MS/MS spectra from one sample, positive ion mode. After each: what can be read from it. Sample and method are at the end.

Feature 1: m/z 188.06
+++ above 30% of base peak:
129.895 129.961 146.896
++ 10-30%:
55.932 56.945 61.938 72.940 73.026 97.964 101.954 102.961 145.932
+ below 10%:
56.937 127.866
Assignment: Likely inorganic or metal-containing ion. Elutes at 0 s.

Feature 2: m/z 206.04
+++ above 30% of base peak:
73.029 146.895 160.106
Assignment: Likely inorganic or metal-containing ion. This scan alone may not settle the call. Elutes at 1 s.

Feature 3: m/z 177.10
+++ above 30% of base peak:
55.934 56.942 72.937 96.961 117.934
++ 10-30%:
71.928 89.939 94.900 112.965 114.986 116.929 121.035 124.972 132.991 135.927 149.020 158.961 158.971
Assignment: Likely inorganic or metal-containing ion. Elutes at 1 s.

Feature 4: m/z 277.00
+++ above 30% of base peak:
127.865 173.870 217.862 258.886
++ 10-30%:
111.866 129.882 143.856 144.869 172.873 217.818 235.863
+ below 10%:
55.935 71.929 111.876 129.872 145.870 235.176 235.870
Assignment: Likely inorganic or metal-containing ion. Elutes at 2 s.

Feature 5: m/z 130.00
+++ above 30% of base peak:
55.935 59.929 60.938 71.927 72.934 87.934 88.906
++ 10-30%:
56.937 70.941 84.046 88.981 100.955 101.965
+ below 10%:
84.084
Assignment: Likely inorganic or metal-containing ion. Elutes at 2 s.

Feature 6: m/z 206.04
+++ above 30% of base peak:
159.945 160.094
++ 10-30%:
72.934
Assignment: Likely inorganic or metal-containing ion. This scan alone may not settle the call. Elutes at 3 s.

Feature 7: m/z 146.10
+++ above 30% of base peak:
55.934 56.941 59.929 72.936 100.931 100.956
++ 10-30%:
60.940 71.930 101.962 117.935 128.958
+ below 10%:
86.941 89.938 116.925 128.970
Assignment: Likely inorganic or metal-containing ion. Elutes at 4 s.

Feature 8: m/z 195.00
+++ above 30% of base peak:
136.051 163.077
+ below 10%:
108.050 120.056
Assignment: Likely inorganic or metal-containing ion. This scan alone may not settle the call. Elutes at 5 s.

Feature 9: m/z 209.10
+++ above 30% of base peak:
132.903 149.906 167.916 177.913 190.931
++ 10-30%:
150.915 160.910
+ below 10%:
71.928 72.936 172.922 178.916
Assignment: Likely inorganic or metal-containing ion. Elutes at 5 s.

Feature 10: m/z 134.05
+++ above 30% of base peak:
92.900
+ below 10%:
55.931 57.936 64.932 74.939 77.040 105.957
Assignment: Likely inorganic or metal-containing ion. Elutes at 6 s.

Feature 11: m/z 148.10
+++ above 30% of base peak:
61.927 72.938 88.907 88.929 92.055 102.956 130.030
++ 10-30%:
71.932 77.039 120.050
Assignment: Likely inorganic or metal-containing ion. This scan alone may not settle the call. Elutes at 6 s.

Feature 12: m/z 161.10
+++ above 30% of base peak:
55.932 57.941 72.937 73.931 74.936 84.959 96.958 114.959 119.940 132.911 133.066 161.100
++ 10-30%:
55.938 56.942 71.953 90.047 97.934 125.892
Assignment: Likely inorganic or metal-containing ion. This scan alone may not settle the call. Elutes at 7 s.

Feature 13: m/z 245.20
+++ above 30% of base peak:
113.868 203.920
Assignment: Likely inorganic or metal-containing ion. This scan alone may not settle the call. Elutes at 7 s.

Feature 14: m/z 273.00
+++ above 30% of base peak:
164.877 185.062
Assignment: Likely inorganic or metal-containing ion. This scan alone may not settle the call. Elutes at 8 s.

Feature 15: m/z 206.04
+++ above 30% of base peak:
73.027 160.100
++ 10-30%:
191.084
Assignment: Likely inorganic or metal-containing ion. This scan alone may not settle the call. Elutes at 8 s.

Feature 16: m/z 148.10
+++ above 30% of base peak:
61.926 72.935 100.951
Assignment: Likely inorganic or metal-containing ion. This scan alone may not settle the call. Elutes at 9 s.

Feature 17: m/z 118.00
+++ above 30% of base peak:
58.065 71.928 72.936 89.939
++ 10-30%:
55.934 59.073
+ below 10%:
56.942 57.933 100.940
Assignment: Likely inorganic or metal-containing ion. Elutes at 9 s.

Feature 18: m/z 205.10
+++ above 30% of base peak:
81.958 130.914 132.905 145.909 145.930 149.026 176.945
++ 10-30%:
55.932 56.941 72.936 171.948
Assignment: Likely inorganic or metal-containing ion. This scan alone may not settle the call. Elutes at 9 s.

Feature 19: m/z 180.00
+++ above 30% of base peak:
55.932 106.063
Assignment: Likely inorganic or metal-containing ion. This scan alone may not settle the call. Elutes at 10 s.

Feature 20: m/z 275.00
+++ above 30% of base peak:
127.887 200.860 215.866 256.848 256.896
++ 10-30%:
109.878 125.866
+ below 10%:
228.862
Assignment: Likely inorganic or metal-containing ion. Elutes at 10 s.

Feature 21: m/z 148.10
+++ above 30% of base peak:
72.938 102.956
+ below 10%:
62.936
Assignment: Likely inorganic or metal-containing ion. This scan alone may not settle the call. Elutes at 11 s.

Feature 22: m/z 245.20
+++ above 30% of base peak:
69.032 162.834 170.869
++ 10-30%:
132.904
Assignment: Likely inorganic or metal-containing ion. This scan alone may not settle the call. Elutes at 13 s.

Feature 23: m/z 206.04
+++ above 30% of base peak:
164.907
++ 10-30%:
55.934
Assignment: Likely inorganic or metal-containing ion. This scan alone may not settle the call. Elutes at 14 s.

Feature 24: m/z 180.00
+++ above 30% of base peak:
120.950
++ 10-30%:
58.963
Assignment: Likely inorganic or metal-containing ion. This scan alone may not settle the call. Elutes at 15 s.

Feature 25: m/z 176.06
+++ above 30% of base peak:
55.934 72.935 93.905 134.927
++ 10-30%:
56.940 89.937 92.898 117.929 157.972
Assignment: Likely inorganic or metal-containing ion. Elutes at 16 s.

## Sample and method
Instrument: ABI Sciex 5600 TripleTOF
Preparation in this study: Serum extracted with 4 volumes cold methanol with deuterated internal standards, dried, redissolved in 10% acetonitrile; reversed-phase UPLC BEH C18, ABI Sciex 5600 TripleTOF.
Run type: standard
Sample: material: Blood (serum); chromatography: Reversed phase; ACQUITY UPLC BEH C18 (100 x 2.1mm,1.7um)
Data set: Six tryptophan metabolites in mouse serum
